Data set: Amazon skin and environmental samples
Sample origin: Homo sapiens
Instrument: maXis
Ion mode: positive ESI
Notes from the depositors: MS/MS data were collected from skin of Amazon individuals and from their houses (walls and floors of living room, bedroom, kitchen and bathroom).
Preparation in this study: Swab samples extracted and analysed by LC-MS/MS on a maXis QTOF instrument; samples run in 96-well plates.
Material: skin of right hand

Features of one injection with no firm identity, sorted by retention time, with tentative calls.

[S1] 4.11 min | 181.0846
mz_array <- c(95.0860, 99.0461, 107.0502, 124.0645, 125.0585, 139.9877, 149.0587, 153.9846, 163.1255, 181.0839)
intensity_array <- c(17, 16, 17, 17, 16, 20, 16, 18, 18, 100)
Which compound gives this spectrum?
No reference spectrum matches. No confident formula. Mass differences fit CH4O to 149.0587. Small ions: 107.0502 C7H7O+, 95.0860 C7H11+.

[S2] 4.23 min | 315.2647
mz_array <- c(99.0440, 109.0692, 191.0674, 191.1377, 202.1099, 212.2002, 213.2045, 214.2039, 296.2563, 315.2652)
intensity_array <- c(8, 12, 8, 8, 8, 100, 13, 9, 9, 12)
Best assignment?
Ion formula probably C17H35N2O3+. Estimated probability 0.54.
Assigned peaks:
315.2652 precursor
212.2002 C13H26NO+
99.0440 C5H7O2+

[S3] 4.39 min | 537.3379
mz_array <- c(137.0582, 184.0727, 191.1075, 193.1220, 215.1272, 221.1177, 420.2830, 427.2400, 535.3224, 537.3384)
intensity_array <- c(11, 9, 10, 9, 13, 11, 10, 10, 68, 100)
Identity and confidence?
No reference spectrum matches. No confident formula.

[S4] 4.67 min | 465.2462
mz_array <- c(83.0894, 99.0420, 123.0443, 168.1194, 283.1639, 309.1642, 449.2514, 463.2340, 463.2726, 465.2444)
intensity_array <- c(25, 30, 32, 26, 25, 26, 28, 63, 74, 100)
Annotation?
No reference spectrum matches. No confident formula.

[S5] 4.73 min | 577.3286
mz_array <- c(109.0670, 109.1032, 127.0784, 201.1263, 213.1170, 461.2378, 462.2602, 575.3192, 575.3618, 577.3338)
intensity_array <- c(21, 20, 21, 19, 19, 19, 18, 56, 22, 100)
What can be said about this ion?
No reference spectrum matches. No confident formula.

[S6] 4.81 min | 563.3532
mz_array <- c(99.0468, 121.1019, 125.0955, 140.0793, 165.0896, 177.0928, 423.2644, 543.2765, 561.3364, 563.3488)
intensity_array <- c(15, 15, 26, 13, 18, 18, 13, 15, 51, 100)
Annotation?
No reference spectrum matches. No confident formula. Small ions: 121.1019 C9H13+.

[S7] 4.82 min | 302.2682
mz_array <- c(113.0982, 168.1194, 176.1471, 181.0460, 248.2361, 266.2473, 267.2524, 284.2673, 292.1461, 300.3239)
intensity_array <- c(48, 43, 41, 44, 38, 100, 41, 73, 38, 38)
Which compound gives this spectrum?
Ion formula probably C17H36NO3+. This scan alone may not settle the call. Much of the strong signal is not assigned to this ion.

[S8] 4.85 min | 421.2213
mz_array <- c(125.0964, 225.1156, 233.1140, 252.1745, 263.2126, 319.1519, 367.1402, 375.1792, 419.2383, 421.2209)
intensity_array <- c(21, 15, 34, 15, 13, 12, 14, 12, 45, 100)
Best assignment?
Ion formula probably C21H34NaO7+. This ion alone may not settle the call.

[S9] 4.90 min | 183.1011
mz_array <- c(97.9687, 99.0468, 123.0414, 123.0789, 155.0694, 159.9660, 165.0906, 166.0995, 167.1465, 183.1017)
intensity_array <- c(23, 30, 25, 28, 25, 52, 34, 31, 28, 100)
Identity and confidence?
Ion formula probably C10H15O3+. This scan alone may not settle the call. Much of the strong signal is not assigned to this ion.

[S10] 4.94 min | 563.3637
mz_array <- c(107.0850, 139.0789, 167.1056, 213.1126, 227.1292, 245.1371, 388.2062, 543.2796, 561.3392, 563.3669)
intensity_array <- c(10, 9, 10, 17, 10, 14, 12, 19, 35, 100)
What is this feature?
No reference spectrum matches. No confident formula. Small ions: 107.0850 C8H11+.

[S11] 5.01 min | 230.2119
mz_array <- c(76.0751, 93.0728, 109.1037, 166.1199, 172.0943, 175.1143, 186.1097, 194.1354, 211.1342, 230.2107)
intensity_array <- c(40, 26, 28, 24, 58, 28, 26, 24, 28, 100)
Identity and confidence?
Ion formula probably C13H28NO2+. Much of the strong signal is not assigned to this ion.

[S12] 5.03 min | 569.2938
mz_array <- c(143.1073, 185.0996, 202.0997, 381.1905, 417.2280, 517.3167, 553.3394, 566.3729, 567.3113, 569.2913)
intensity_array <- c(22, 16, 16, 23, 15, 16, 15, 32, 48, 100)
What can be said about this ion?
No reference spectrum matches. No confident formula. Small ions: 143.1073 C8H15O2+.

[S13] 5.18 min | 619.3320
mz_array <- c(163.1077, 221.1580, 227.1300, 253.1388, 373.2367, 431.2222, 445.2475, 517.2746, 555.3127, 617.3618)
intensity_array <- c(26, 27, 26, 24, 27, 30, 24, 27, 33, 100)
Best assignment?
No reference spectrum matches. No confident formula. Mass differences fit CH2O2 + H2O to 555.3127. Small ions: 163.1077 C6H15N2O3+.

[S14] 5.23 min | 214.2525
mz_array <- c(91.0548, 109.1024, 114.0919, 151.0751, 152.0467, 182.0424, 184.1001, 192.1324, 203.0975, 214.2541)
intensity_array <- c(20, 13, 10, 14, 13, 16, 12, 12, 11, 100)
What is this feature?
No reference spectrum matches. No confident formula.

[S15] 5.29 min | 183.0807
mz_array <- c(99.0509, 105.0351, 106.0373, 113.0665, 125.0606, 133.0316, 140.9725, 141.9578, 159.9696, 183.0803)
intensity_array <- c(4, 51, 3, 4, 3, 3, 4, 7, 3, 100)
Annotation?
The ion is C13H11O+. This scan alone may not settle the call.

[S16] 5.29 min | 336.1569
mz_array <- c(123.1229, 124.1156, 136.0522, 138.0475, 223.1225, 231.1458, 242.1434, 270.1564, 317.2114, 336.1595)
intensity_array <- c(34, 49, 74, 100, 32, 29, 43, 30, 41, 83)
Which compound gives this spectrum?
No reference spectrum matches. No confident formula.

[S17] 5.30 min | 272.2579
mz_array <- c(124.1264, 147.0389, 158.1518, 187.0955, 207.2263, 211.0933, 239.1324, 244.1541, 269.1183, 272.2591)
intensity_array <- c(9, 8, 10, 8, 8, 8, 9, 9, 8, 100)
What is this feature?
Ion formula probably C16H34NO2+. This scan alone may not settle the call.

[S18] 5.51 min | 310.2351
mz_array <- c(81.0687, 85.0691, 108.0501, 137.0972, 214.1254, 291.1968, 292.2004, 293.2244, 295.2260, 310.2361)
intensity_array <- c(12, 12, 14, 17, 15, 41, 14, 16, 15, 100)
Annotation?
The ion is C16H33NNaO3+. This ion alone may not settle the call.

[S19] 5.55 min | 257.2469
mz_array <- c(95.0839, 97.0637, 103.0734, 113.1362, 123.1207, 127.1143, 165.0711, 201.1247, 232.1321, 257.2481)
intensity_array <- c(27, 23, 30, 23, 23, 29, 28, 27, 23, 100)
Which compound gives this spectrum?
Ion formula probably C16H33O2+. This scan alone may not settle the call. Much of the strong signal is not assigned to this ion.

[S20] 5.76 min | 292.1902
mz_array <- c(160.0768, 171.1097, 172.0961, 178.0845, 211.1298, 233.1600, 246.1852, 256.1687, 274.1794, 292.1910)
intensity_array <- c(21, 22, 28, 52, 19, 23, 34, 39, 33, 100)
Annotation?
Ion formula probably C17H26NO3+.

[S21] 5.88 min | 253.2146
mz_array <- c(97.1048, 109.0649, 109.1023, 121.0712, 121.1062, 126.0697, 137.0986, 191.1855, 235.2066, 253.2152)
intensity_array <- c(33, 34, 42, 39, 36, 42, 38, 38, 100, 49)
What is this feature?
Ion formula probably C16H29O2+. This scan alone may not settle the call. Much of the strong signal is not assigned to this ion.

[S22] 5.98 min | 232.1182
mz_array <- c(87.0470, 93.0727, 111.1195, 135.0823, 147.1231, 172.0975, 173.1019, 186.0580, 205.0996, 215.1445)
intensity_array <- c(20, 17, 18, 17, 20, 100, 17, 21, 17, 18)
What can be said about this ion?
Ion formula probably C10H18NO5+. Much of the strong signal is not assigned to this ion.

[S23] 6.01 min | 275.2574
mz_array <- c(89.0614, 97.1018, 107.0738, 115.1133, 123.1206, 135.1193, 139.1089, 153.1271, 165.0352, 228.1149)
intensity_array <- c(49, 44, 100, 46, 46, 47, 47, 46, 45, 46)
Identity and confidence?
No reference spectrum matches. No confident formula.

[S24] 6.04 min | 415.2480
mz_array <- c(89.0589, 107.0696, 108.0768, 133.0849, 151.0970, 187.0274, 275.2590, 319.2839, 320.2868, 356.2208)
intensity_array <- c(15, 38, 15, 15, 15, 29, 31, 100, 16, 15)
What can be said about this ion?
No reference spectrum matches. No confident formula. Small ions: 107.0696 C4H11O3+, 89.0589 C4H9O2+.

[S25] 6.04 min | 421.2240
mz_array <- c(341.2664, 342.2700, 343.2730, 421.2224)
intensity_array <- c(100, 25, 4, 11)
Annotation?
Tentatively 2-[2-(2-dodecoxyethoxy)ethoxy]ethyl hydrogen sulfate, CCCCCCCCCCCCOCCOCCOCCOS(=O)(=O)O or a related isomer (C18H38O7S, [M+Na]+). Likely class: Organic sulfuric acids and derivatives. Estimated probability 0.53.
Assigned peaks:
421.2224 precursor
341.2664 C18H38NaO4+
Chance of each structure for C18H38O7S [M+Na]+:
2-[2-(2-dodecoxyethoxy)ethoxy]ethyl hydrogen sulfate, CCCCCCCCCCCCOCCOCCOCCOS(=O)(=O)O: 0.53
something else: 0.47

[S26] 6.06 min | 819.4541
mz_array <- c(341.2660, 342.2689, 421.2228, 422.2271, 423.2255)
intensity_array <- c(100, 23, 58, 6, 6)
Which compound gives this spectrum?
Ion formula probably C36H76NaO14S2+. Estimated probability 0.81.
Assigned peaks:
341.2660 C18H38NaO4+

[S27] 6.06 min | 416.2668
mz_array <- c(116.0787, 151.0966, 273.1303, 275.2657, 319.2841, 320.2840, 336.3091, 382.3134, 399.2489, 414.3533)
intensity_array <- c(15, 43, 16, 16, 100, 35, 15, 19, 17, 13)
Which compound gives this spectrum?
Ion formula probably C18H42NO7S+. This ion alone may not settle the call.

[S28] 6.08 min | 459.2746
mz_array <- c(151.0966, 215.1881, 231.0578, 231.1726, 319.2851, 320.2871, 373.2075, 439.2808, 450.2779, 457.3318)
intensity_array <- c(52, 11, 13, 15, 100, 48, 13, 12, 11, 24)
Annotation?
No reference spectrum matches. No confident formula.

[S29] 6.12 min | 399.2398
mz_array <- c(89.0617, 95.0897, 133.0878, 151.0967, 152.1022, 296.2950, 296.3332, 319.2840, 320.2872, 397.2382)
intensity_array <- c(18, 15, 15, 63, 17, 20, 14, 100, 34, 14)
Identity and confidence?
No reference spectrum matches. No confident formula. Mass differences fit SO3 to 319.2840.

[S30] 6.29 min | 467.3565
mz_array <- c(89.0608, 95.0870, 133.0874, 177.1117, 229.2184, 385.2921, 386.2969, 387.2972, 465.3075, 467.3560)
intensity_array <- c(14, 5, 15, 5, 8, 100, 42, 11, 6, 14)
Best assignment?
Ion formula probably C24H51O8+. This scan alone may not settle the call.
